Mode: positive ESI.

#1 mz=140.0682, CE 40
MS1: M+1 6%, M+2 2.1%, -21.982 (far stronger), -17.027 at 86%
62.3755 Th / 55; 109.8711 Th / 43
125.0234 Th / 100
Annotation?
The ion is C5H11NNaO2+. Possibly formed in the source. Much of the strong signal is not assigned to this ion. Retention 1.9 min.

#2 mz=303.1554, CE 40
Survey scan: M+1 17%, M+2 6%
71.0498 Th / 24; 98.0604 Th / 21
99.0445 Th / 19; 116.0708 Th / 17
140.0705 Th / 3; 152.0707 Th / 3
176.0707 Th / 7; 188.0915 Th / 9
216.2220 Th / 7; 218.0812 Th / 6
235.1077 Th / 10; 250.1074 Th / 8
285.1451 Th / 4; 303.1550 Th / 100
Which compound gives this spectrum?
Tentatively Mycosporine glutaminol, COC1=C(NC(CO)CCC(N)=O)CC(O)(CO)CC1=O (C13H22N2O6, [M+H]+). Likely class: Carboxylic acids and derivatives. Retention 1.9 min.
Chance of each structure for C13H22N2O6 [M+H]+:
- Mycosporine glutaminol, COC1=C(NC(CO)CCC(N)=O)CC(O)(CO)CC1=O (0.61)
- Mycosporine-ornithine, COC1=C(NCCCC(N)C(=O)O)CC(O)(CO)CC1=O (0.07)
- not listed (0.32)
Peak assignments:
- 71.0498 = C4H7O+
- 98.0604 = C5H8NO+
- 99.0445 = C5H7O2+
- 116.0708 = C5H10NO2+
- 140.0705 = C7H10NO2+
- 152.0707 = C8H10NO2+
- 176.0707 = C10H10NO2+
- 188.0915 = C8H14NO4+
- 218.0812 = C12H12NO3+ (loss of CH11NO3)
- 235.1077 = C12H15N2O3+ (loss of CH8O3)
- 250.1074 = C13H16NO4+ (loss of 2 H2O + NH3)
- 285.1451 = C13H21N2O5+ (loss of H2O)
- 303.1550 = precursor

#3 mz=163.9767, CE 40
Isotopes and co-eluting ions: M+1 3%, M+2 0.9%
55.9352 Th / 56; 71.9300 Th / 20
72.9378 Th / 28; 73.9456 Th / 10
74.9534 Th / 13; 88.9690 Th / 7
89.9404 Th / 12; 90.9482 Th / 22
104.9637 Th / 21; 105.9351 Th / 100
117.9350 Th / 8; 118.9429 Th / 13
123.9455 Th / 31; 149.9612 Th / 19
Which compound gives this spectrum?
Reads as inorganic or metal-containing ion. Retention 1.9 min.

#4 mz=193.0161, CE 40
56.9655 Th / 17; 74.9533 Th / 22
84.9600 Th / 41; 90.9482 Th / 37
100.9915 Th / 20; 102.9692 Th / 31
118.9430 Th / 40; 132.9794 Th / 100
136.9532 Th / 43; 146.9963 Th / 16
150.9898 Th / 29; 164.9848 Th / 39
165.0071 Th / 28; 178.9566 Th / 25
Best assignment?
Reads as inorganic or metal-containing ion. The spectrum may be mixed. Retention 1.9 min.

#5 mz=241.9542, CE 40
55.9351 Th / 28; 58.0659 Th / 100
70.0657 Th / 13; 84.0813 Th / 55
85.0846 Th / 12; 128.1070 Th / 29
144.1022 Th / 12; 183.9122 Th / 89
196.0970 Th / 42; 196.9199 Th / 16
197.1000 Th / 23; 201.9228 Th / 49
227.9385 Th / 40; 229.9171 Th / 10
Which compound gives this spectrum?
Probably not a sample metabolite as such: iron adduct ion, FeC4H10O6S+. The spectrum may be mixed. Retention 1.9 min.

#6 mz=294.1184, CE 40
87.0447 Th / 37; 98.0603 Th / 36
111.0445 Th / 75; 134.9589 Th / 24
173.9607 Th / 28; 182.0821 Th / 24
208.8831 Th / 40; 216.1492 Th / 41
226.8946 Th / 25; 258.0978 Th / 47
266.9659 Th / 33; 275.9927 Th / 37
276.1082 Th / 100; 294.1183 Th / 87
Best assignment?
Best ion formula, uncertain: C11H20NO8+. A better scan would help confirm this. The spectrum may be mixed. Retention 1.9 min.

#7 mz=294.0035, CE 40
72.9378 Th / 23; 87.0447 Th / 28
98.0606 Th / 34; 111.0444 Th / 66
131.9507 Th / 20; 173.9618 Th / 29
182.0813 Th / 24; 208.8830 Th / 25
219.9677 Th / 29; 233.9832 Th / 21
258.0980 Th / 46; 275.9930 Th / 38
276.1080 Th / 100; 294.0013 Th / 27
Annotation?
Reads as inorganic or metal-containing ion. The spectrum may be mixed. Retention 1.9 min.

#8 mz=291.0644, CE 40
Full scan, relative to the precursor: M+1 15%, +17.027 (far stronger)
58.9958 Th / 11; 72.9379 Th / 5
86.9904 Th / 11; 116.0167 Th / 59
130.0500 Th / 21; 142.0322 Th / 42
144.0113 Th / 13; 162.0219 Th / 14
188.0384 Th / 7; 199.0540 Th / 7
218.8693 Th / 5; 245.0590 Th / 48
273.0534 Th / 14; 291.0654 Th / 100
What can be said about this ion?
Best ion formula, uncertain: C10H15N2O6S+. Retention 1.9 min.
Peak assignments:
- 58.9958 = C2H3S+
- 86.9904 = C3H3OS+
- 116.0167 = C4H6NOS+
- 130.0500 = C5H8NO3+
- 142.0322 = C6H8NOS+
- 144.0113 = C5H6NO2S+
- 162.0219 = C5H8NO3S+
- 188.0384 = C7H10NO3S+
- 199.0540 = C8H11N2O2S+ (loss of C2H4O4)
- 245.0590 = C9H13N2O4S+ (loss of CH2O2)
- 291.0654 = precursor

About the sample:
Organism or sample type: Triticum aestivum
Mass spectrometer: Thermo Q Exactive HF-X Orbitrap
Strain: Zhengmai 7698
Material: grain
Extract: 80% methanol
Method: positive polarity, C18
Sample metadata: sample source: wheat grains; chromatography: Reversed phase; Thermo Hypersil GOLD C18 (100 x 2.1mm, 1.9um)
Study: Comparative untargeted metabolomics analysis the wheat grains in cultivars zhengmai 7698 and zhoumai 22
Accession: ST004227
